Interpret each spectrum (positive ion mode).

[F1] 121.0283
43.029 (4%),
52.018 (4%),
65.039 (100%) <C5H5+ loss of C2O2>,
67.030 (22%),
77.038 (2%),
93.034 (17%) <C6H5O+ loss of CO>,
94.040 (64%),
121.029 (15%) <C7H5O2+ (precursor)>
What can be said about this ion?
Composition C7H5O2+; not identified further. Confidence 1.00.
Ranked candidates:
  Salicylic acid, O=C(O)c1ccccc1O as [M+H-H2O]+, p=0.30
  cyclopenta[b]furan-4-one, O=C1C=Cc2occc21 as [M+H]+, p=0.09
  8-oxabicyclo[3.2.1]octa-1(7),3,5-trien-2-one, O=c1ccc2ccc1o2 as [M+H]+, p=0.06
  O=C1C=Cc2cocc21 as [M+H]+ (in silico), p=0.04
  other, p=0.51

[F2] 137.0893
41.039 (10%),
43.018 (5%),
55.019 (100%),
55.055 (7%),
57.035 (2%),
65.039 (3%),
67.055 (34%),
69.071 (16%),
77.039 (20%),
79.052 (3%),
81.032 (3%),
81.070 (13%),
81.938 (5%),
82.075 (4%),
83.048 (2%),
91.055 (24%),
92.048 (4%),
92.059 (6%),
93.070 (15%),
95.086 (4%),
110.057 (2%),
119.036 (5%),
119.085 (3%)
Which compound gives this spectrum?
Unknown.

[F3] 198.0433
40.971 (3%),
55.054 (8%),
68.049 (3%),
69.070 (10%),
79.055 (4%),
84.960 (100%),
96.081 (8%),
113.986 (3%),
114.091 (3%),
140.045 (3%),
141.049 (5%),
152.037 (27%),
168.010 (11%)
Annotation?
Probably not a sample metabolite as such: calcium adduct ion, CaC7H12NO3+. Confidence 0.55.

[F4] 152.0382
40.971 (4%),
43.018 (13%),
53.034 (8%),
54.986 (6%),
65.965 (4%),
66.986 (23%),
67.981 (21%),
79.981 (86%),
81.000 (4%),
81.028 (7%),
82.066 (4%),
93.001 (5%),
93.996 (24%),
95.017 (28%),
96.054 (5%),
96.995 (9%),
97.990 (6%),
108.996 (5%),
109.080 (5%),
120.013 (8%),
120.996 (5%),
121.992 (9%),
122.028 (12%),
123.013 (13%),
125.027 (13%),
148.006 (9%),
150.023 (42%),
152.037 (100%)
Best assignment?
Neutral losses: HCN to 125.027, CH2O to 122.028. By mass alone: 43.018 C2H3O+.

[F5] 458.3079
44.051 (2%),
60.057 (2%),
70.065 (4%) <C4H8N+>,
72.081 (8%) <C4H10N+>,
86.097 (5%) <C5H12N+>,
142.093 (2%),
175.117 (16%),
176.116 (2%),
185.128 (3%) <C9H17N2O2+>,
196.146 (1%),
210.052 (2%),
215.137 (3%),
228.995 (2%),
232.052 (1%),
239.151 (2%) <C13H21NO3+•>,
257.157 (6%) <C6H21N6O5+>,
258.028 (1%),
274.185 (2%),
302.016 (2%),
326.946 (1%),
337.413 (2%),
346.016 (2%),
354.842 (1%),
370.247 (1%),
398.269 (2%),
440.245 (1%),
441.090 (2%),
458.308 (100%) <C20H40N7O5+ (precursor)>
What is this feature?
Likely formula C20H39N7O5 ([M+H]+, ion C20H40N7O5+). Confidence 0.75.

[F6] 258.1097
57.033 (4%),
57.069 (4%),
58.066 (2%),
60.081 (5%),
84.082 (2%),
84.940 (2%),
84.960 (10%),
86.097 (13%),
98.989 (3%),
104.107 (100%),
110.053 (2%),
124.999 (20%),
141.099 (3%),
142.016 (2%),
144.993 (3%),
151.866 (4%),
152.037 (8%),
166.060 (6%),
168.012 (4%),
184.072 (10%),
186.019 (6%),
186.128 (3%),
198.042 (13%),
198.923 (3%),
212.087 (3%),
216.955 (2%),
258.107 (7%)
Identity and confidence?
By mass alone: 104.107 C5H14NO+. Candidate ion formulas, none certain: C8H21NO6P+ 0.10. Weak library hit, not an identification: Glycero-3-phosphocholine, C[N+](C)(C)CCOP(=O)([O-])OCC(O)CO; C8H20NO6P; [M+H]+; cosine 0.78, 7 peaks.

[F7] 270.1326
56.049 (4%),
57.070 (3%),
60.080 (3%),
69.033 (2%),
70.065 (16%) <C4H8N+>,
83.049 (5%) <C5H7O+ loss of C8H13NO4>,
84.044 (4%),
84.081 (5%) <C5H10N+ loss of C8H10O5>,
85.028 (100%) <C4H5O2+ loss of C9H15NO3>,
86.031 (2%),
100.023 (4%),
109.028 (18%) <C6H5O2+ loss of C7H15NO3>,
114.055 (3%),
116.069 (3%),
127.039 (33%) <C6H7O3+ loss of C7H13NO2>,
158.091 (3%),
167.063 (4%),
180.042 (3%),
183.006 (3%),
210.095 (3%),
211.056 (6%),
224.075 (2%),
224.101 (2%)
What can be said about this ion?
Likely formula C13H19NO5 ([M+H]+, ion C13H20NO5+). Confidence 0.85.
Ranked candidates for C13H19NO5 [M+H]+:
  Cc1occc1C(=O)OC(CC(=O)[O-])C[N+](C)(C)C (in silico), p=0.18
  other, p=0.82

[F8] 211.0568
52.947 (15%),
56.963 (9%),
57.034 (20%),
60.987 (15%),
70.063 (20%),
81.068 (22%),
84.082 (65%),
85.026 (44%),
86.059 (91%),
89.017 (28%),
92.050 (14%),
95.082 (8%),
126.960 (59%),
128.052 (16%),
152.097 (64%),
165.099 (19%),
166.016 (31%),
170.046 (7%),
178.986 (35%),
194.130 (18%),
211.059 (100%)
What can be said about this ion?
By mass alone: 57.034 C3H5O+.

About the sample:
Sample origin: Homo sapiens
Instrument: 6545 Q-TOF LC/MS
Study: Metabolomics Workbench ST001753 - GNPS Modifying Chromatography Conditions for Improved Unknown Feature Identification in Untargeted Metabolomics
Keywords: GNPS
